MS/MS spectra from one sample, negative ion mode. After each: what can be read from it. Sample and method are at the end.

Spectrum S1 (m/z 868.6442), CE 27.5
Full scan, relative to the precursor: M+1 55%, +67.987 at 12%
91.975 16
259.245 6 C19H31-
303.233 100 C20H31O2-
522.395 10 C27H57NO6P-
808.624 7 C47H87NO7P- loss of C2H4O2
Likely the lipid PC O-40:4 (C48H90NO7P, [M+HCOO]-). RT = 14.8 min

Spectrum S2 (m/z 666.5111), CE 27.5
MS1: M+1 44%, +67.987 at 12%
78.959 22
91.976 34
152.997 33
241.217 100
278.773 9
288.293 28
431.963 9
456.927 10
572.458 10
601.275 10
Formula candidates: C35H73NO8P- 0.34. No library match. RT = 14.8 min

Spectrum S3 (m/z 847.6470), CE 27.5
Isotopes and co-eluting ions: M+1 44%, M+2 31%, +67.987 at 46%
78.960 8
91.973 14
91.979 9
166.204 5
168.044 39
290.801 6
303.234 16 C20H31O2-
304.236 8
774.116 6
797.654 100
Likely the lipid SM 42:2;O2 (C47H93N2O6P, [M+Cl]-). RT = 14.9 min

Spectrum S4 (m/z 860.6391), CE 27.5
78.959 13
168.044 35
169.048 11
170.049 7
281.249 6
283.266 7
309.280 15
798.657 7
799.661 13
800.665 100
Tentative composition C47H91NO10P-. The spectrum may be mixed. RT = 14.9 min

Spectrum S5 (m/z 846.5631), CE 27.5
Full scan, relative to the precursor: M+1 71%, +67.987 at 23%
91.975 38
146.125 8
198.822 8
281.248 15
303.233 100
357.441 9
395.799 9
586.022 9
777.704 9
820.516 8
Tentative composition C46H82NNaO9P-. Another ion of the same compound would help confirm this. RT = 14.9 min

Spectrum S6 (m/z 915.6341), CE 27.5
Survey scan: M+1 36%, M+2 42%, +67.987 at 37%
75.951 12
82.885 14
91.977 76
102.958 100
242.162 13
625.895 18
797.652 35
Tentative composition C48H94ClN2NaO8P-. Another ion of the same compound would help confirm this. RT = 14.9 min

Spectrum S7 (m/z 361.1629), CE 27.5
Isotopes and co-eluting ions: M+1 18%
91.975 11
221.156 53 C14H21O2- loss of C4H5NaO4
221.823 6
236.106 100 C13H16O4-•
249.954 6
293.177 24 C17H25O4- loss of CHNaO2
Likely formula C17H26O4 ([M-H+HCOONa]-, ion C18H26NaO6-). Another ion of the same compound would help confirm this. RT = 14.9 min

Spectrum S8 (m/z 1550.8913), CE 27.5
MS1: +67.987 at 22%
158.047 11 C6H8NO4-
306.083 93
328.066 36
399.096 12
505.193 12
666.482 13
973.725 16
1176.818 21
1482.938 14
1483.916 100
[M-H+HCOONa]- of C73H133N3O27; a weak lead is CCCCCCCCCCCCCC=CC(O)C(COC1OC(CO)C(OC2OC(CO)C(OC3OC(CO)C(O)C(O)C3NC(C)=O)C(OC3(C(=O)O)CC(O)C(NC(=O)CO)C(C(O)C(O)CO)O3)C2O)C(O)C1O)NC(=O)CCCCCCCCCCCCCCCCCCCCCCC or something close to it. Another ion of the same compound would help confirm this. RT = 14.9 min

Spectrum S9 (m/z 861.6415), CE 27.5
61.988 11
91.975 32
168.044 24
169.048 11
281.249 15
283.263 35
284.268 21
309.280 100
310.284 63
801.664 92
Composition C47H91NO10P-; not identified further. The selected precursor is its M+1 isotope peak. The spectrum may be mixed. RT = 14.9 min

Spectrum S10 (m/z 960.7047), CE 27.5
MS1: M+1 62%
91.975 84
279.232 100 C18H31O2-
283.267 26 C18H35O2-
400.380 17 C24H50NO3-
525.149 17
863.494 22
Tentative composition C56H99NO9P-. RT = 14.9 min

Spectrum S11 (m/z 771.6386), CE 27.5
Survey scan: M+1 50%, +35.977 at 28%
64.957 4
77.993 5
78.959 31 O3P-
91.975 18
165.124 5
168.044 85 C4H11NO4P-
173.173 4
225.161 5 C12H21N2O2-
540.425 5
771.639 100 precursor
Likely formula C44H89N2O6P ([M-H]-, ion C44H88N2O6P-). RT = 15.0 min

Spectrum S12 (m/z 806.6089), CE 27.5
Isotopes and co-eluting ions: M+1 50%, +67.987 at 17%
91.974 44
209.860 9
216.089 9
303.233 100 C20H31O2-
357.281 25 C24H37O2-
406.380 8
440.282 9
520.377 24 C27H55NO6P-
664.118 11
691.962 10
Likely formula C47H86NO7P ([M-H]-, ion C47H85NO7P-). Likely class: Glycerophospholipids. This scan alone may not settle the call. RT = 15.0 min

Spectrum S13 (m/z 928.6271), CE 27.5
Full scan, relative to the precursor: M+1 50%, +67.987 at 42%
91.972 20
91.978 13
112.987 100 C2H2NaO4-
266.902 10
360.851 9
Tentative composition C48H92NNaO12P-. Another ion of the same compound would help confirm this. RT = 15.0 min

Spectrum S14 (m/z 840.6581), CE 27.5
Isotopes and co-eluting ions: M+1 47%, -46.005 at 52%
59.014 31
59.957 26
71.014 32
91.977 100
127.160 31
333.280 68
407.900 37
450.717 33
Tentative composition C48H90NO10-. Much of the strong signal is not assigned to this ion. RT = 15.0 min

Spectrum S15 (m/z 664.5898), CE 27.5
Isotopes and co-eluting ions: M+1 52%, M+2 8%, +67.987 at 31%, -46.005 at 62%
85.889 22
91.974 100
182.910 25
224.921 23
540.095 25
Likely inorganic or metal-containing ion. RT = 15.1 min

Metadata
Instrument: Thermo Q Exactive Orbitrap
Run type: pooled QC
Sample: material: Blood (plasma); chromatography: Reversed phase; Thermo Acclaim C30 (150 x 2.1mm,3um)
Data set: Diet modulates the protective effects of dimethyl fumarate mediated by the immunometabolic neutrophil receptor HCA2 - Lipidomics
